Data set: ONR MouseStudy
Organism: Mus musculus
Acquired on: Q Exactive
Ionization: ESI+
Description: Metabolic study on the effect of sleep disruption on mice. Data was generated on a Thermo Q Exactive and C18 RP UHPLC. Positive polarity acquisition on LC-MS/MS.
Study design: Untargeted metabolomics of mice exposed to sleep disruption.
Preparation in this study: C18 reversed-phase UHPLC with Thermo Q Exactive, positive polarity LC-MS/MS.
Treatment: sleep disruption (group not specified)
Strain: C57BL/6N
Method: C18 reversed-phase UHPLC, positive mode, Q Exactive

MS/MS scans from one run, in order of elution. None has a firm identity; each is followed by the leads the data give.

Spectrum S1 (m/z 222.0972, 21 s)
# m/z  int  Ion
60.0449  23  C2H6NO+
70.0655  38  C4H8N+
72.0811  28  C4H10N+
74.0603  23  C3H8NO+
84.0445  48  C4H6NO+
84.0809  56  C5H10N+
86.0965  38  C5H12N+
101.0598  33  C5H9O2+
126.0550  100  C6H8NO2+ (C2H8O4 lost)
130.0865  21  C6H12NO2+ (C2H4O4 lost)
138.0550  82  C7H8NO2+ (CH8O4 lost)
144.0656  78  C6H10NO3+ (C2H6O3 lost)
154.0864  26
168.0657  21  C8H10NO3+ (3 H2O lost)
186.0761  46  C8H12NO4+ (2 H2O lost)
190.1074  38
204.0867  31  C8H14NO5+ (H2O lost)
204.1230  76
Annotation?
Tentatively N-acetylglucosamine, CC(=O)NC1C(O)OC(CO)C(O)C1O or a related isomer (C8H15NO6, [M+H]+). Class: Organooxygen compounds.
Ranked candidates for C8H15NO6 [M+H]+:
N-Acetyl-D-Mannosamine, CC(=O)NC(C=O)C(O)C(O)C(O)CO (0.08)
N-acetylglucosamine, CC(=O)NC1C(O)OC(CO)C(O)C1O (0.04)
not listed (0.88)

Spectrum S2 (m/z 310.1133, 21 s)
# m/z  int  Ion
60.0449  20  C2H6NO+
84.0446  17  C4H6NO+
84.0809  100  C5H10N+
112.0394  18  C5H6NO2+
121.0284  62  C7H5O2+
123.0442  16  C7H7O2+
129.1023  18
130.0499  20  C5H8NO3+
130.0863  40  C6H12NO2+
147.1127  23
151.0391  18  C8H7O3+
167.0340  53  C8H7O4+
179.0341  22  C9H7O4+
196.0602  16  C9H10NO4+
197.0447  36  C9H9O5+
232.0815  16  C9H14NO6+ (C2H6O3 lost)
274.0920  59  C11H16NO7+ (2 H2O lost)
292.1018  16  C11H18NO8+ (H2O lost)
Identity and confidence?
Tentatively N-acetylneuraminate, CC(=O)NC1C(O)CC(O)(C(=O)O)OC1C(O)C(O)CO (C11H19NO9, [M+H]+). Class: Organooxygen compounds.
Ranked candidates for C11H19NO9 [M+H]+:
N-acetylneuraminate, CC(=O)NC1C(O)CC(O)(C(=O)O)OC1C(O)C(O)CO (0.65)
Aceneuramic acid, CC(=O)NC(C(O)CC(=O)C(=O)O)C(O)C(O)C(O)CO (0.06)
not listed (0.29)

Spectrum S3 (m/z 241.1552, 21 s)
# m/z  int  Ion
70.0655  7  C4H8N+
84.0809  11  C5H10N+
101.0597  5  C5H9O2+
110.0714  5
114.0663  4
126.0661  5
129.1022  4  C6H13N2O+
136.0758  4  C8H10NO+
140.0343  22  C6H6NO3+
152.0706  5  C8H10NO2+ (C4H11NO lost)
164.0707  4  C9H10NO2+ (C3H11NO lost)
165.0646  4
168.0880  4
194.0810  5
196.0820  5
196.0970  9  C10H14NO3+ (C2H7N lost)
224.0910  10
241.1547  100  C12H21N2O3+ (precursor)
What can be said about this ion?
Best ion formula, uncertain: C12H21N2O3+.

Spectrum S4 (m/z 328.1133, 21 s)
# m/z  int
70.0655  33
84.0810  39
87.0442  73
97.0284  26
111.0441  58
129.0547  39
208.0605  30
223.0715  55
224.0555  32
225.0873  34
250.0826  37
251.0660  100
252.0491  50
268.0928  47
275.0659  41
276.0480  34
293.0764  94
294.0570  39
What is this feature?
Likely metal adduct ion.

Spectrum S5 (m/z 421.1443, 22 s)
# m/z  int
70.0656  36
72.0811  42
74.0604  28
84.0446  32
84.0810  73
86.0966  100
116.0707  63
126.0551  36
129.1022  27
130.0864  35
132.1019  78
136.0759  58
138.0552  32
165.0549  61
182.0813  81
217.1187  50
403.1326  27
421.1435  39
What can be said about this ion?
Mass differences fit H2O to 403.1326. Formula candidates: C16H25N2O11+ (score 0.85, explains 93%). The first would be C16H24N2O11 as [M+H]+. Assuming C16H25N2O11+: peaks explained: 403.1326 C16H23N2O10+, 217.1187 C9H17N2O4+, 182.0813 C9H12NO3+, 165.0549 C9H9O3+, 138.0552 C7H8NO2+, 136.0759 C8H10NO+, 132.1019 C6H14NO2+, 130.0864 C6H12NO2+, 129.1022 C6H13N2O+, 126.0551 C6H8NO2+, 116.0707 C5H10NO2+, 86.0966 C5H12N+, 84.0810 C5H10N+, 84.0446 C4H6NO+, 74.0604 C3H8NO+, 72.0811 C4H10N+, 70.0656 C4H8N+. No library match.

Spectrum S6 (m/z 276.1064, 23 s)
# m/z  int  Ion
70.0654  21  C4H8N+
72.0811  11  C4H10N+
84.0445  19  C4H6NO+
84.0809  35  C5H10N+
96.0444  9  C5H6NO+
112.0757  12  C6H10NO+
126.0550  30  C6H8NO2+
130.0499  11  C5H8NO3+
130.0863  25  C6H12NO2+
138.0550  100  C7H8NO2+
144.0656  24  C6H10NO3+
147.1128  21
156.9808  9
168.0656  19  C8H10NO3+
174.9914  78
186.0761  11  C8H12NO4+ (C3H6O3 lost)
193.0020  56
259.0297  13
What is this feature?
Best ion formula, uncertain: C11H18NO7+. This scan alone may not settle the call.
Ranked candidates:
CC(O)=NC1C2OCC(O2)C(O)C1OC(C)C(=O)O as [M+H]+ (0.14)
N-Acetylmuramic Acid, CC(=O)NC1C(O)OC(CO)C(O)C1OC(C)C(=O)O as [M+H-H2O]+ (0.13)
not listed (0.73)

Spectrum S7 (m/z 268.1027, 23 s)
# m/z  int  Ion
84.0809  8  C5H10N+
86.0965  6
110.0713  5  C5H8N3+
130.0863  3
132.1020  5
136.0618  100  C5H6N5+ protonated adenine
137.0459  36  C5H5N4O+
137.0660  5
140.0706  3
150.0551  4
152.0568  10  C5H6N5O+
197.0557  9  C8H9N2O4+ (C2H5N3 lost)
268.1010  7  C10H14N5O4+ (precursor)
Which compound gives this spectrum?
Likely Adenosine, Nc1ncnc2c1ncn2C1OC(CO)C(O)C1O (C10H13N5O4, [M+H]+). Class: Purine nucleosides.
Ranked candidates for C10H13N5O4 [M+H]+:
Adenosine, Nc1ncnc2c1ncn2C1OC(CO)C(O)C1O (0.72)
not listed (0.28)

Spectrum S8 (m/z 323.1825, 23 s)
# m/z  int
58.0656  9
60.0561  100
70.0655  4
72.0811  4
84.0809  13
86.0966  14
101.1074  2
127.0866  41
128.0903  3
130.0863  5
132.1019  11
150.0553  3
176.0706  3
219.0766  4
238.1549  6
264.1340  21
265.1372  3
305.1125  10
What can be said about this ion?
By mass alone: 132.1019 C6H14NO2+, 127.0866 C6H11N2O+, 86.0966 C5H12N+, 84.0809 C5H10N+, 58.0656 C3H8N+. Formula candidates: C14H23N6O3+ (score 0.13, explains 89%). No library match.
